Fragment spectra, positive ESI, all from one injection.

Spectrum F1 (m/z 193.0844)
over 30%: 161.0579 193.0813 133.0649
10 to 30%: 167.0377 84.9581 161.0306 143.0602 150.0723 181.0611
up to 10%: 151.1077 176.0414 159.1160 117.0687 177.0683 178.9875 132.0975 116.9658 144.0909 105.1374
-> Neutral losses: CH4O to 161.0579. Fragments with one fitting formula: 117.0687 C9H9+. Tentative formulas, best first: C11H13O3+ (score 0.42, explains 37%). Retention 258 s.

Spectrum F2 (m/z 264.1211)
over 30%: 180.0639 [C9H10NO3+ (C5H8O lost)] 86.0220 [C3H4NO2+]
10 to 30%: 244.9495 121.0384 170.9596 254.0936 180.0309 181.0699 238.1597 194.0015 119.0897
up to 10%: 193.0865 121.0123 216.8967 233.0684 216.9650 218.0742 257.9639 246.1064 241.0861 245.0999 245.0148
-> Likely formula C14H17NO4 ([M+H]+, ion C14H18NO4+). This scan alone may not settle the call. Estimated probability 0.76. Retention 265 s.

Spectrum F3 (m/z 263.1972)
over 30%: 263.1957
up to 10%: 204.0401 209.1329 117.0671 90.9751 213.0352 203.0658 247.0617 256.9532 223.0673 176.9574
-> Tentative composition C15H28NaO2+. Another ion of the same compound would help confirm this. Retention 286 s.

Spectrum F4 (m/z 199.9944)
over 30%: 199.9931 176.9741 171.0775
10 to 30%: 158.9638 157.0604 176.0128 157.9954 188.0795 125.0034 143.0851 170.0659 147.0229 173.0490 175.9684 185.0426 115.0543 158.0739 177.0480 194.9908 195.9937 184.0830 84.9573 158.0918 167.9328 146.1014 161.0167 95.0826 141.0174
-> Unassigned. Retention 304 s.

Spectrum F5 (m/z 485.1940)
over 30%: 243.0997 [C15H15O3+] 259.0937 [C15H15O4+]
10 to 30%: 189.0536 [C11H9O3+] 244.1015 201.0491 260.0973 485.2006 363.0847 [C21H15O6+]
up to 10%: 131.0458 231.0680 161.0585 [C10H9O2+] 217.0434 190.0528 203.0720 364.0797 202.0259 205.0533 244.0684 193.0514 218.0551 229.0813 230.0846 243.0181 256.1140 187.0376 [C11H7O3+] 162.0650 204.0746 215.0602
-> Tentative composition C30H29O6+. This scan alone may not settle the call. Estimated probability 0.83. Retention 367 s.

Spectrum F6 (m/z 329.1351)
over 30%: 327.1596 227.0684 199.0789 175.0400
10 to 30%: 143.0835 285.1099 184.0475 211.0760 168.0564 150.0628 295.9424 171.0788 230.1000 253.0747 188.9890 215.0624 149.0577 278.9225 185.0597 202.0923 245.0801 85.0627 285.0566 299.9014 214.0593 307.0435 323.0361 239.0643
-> The ion is C19H21O5+. This scan alone may not settle the call. Much of the strong signal is not assigned to this ion. Retention 396 s.

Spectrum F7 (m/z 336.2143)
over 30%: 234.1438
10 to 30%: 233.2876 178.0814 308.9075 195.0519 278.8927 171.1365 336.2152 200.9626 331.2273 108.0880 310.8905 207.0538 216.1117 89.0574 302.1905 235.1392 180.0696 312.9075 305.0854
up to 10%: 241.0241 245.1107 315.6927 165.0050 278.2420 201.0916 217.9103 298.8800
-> The ion is C19H30NO4+. This scan alone may not settle the call. Much of the strong signal is not assigned to this ion. Retention 496 s.

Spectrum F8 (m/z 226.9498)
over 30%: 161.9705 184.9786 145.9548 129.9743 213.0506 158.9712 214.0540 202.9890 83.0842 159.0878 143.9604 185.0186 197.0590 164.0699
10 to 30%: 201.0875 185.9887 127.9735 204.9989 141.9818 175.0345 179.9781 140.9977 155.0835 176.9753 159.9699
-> Reads as inorganic or metal-containing ion. This scan alone may not settle the call. Estimated probability 0.75. Retention 787 s.

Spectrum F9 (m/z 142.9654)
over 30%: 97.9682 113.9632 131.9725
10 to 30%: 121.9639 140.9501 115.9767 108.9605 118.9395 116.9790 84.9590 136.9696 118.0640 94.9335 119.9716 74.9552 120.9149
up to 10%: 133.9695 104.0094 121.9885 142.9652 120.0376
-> Reads as inorganic or metal-containing ion. Estimated probability 0.80. Retention 900 s.

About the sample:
Species: Citrus sinensis
MS platform: maXis 4G
Preparation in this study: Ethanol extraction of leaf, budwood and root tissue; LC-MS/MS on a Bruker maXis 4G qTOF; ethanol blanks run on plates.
This injection: genotype: rootstock Cleopatra Mandarin; setting: orchard grove; strain: Temple scion; disease rating: 3.5; extract: ethanol; material: Budwood
Dataset: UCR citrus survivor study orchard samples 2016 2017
